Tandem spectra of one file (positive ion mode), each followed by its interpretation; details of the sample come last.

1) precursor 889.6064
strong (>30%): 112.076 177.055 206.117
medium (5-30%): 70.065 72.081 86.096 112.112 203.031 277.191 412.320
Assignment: Small ions: 112.112 C7H14N+, 112.076 C6H10NO+, 86.096 C5H12N+, 72.081 C4H10N+, 70.065 C4H8N+. Retention time: 233 s.

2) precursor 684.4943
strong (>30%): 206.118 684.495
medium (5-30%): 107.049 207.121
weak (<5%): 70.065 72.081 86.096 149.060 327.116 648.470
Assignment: Likely formula C40H65N3O6 ([M+H]+, ion C40H66N3O6+). Class: Steroids and steroid derivatives. Estimated probability 0.77. Retention time: 223 s.
Annotated peaks: 684.495 C40H66N3O6+ (precursor) | 206.118 C12H16NO2+ | 107.049 C7H7O+ | 72.081 C4H10N+
Possible structures for C40H65N3O6 [M+H]+ (probability): 0.13 CC(CCC(=O)NCCCCNCCCNC(=O)CCc1ccc(O)cc1)C1CCC2C3C(O)CC4CC(O)CCC4(C)C3CC(O)C12C (in silico) | 0.04 CC(CCC(=O)NCCCCNCCCNC(=O)CCc1ccc(O)cc1)C1CCC2C3C(O)C(O)C4CC(O)CCC4(C)C3CCC12C (in silico) | 0.03 CC(CCC(=O)NCCCNCCCCNC(=O)CCc1ccc(O)cc1)C1CCC2C3C(O)CC4CC(O)CCC4(C)C3CC(O)C12C (in silico) | 0.80 other

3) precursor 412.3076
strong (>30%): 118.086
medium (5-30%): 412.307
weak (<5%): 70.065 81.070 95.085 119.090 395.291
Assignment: Likely formula C23H41NO5 ([M+H]+, ion C23H42NO5+). Class: Carboxylic acids and derivatives. Estimated probability 0.70. Retention time: 239 s.
Annotated peaks: 412.307 C23H42NO5+ (precursor) | 118.086 C5H12NO2+

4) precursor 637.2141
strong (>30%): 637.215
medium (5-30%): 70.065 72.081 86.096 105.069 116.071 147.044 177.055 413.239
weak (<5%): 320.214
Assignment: Small ions: 116.071 C5H10NO2+, 105.069 C8H9+, 86.096 C5H12N+, 72.081 C4H10N+, 70.065 C4H8N+. Retention time: 228 s.

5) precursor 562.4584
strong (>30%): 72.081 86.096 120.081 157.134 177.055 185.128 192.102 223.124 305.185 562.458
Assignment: Small ions: 157.134 C8H17N2O+, 86.096 C5H12N+, 72.081 C4H10N+. Retention time: 208 s.

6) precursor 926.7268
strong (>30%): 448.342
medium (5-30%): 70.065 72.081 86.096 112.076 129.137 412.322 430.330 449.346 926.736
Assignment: Small ions: 86.096 C5H12N+, 72.081 C4H10N+, 70.065 C4H8N+. Retention time: 248 s.

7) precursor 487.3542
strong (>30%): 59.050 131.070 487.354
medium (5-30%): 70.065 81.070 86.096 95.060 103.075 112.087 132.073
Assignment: Small ions: 95.060 C5H7N2+, 86.096 C5H12N+, 81.070 C6H9+, 70.065 C4H8N+, 59.050 C3H7O+. Candidate ion formulas, none certain: C29H47N2O4+ 0.13. Retention time: 207 s.

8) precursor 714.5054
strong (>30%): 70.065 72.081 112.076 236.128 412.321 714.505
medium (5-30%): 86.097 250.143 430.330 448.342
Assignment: Small ions: 86.097 C5H12N+, 72.081 C4H10N+, 70.065 C4H8N+. Candidate ion formulas, none certain: C41H68N3O7+ 0.18. Retention time: 223 s.

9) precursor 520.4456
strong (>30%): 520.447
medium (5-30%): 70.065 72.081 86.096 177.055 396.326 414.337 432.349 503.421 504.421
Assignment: Best ion formula, uncertain: C31H58N3O3+. This scan alone may not settle the call. Estimated probability 0.82. Retention time: 207 s.
Annotated peaks: 520.447 C31H58N3O3+ (precursor) | 503.421 C31H55N2O3+ (loss of NH3) | 432.349 C27H46NO3+ (loss of C4H12N2) | 177.055 C10H9O3+ | 86.096 C5H12N+ | 72.081 C4H10N+ | 70.065 C4H8N+

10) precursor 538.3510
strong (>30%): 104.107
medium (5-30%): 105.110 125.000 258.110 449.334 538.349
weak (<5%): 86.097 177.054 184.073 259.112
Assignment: A weak lead: LPC 18:1;O, C26H52NO8P, [M+H]+. Estimated probability 0.61. Retention time: 248 s.
Annotated peaks: 538.349 C26H53NO8P+ (precursor) | 258.110 C8H21NO6P+ | 184.073 C5H15NO4P+ | 177.054 C10H9O3+ | 125.000 C2H6O4P+ | 104.107 C5H14NO+ | 86.097 C5H12N+

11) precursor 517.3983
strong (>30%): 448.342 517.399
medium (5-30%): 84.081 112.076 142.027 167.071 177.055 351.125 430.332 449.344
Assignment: Small ions: 84.081 C5H10N+. Candidate ion formulas, none certain: C31H53N2O4+ 0.19. Retention time: 212 s.

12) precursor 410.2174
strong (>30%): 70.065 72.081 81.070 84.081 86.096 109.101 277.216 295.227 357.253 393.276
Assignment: Small ions: 109.101 C8H13+, 86.096 C5H12N+, 84.081 C5H10N+, 81.070 C6H9+, 72.081 C4H10N+, 70.065 C4H8N+. Candidate ion formulas, none certain: C21H32NO7+ 0.44. Retention time: 212 s.

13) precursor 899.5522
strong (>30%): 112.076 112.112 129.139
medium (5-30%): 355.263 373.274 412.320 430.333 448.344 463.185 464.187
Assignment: Small ions: 129.139 C7H17N2+, 112.112 C7H14N+. Retention time: 227 s.

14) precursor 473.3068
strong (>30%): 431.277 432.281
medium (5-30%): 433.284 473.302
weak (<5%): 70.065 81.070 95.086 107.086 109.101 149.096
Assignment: No annotation. Retention time: 242 s.

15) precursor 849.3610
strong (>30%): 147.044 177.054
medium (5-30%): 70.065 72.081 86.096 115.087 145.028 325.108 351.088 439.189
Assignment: Small ions: 115.087 C5H11N2O+, 86.096 C5H12N+, 72.081 C4H10N+, 70.065 C4H8N+. Retention time: 230 s.

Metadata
Organism: Mus musculus
Acquired on: Q Exactive
This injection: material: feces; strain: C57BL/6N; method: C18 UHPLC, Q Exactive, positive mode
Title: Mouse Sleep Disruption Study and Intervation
Tags: Sleep Disruption
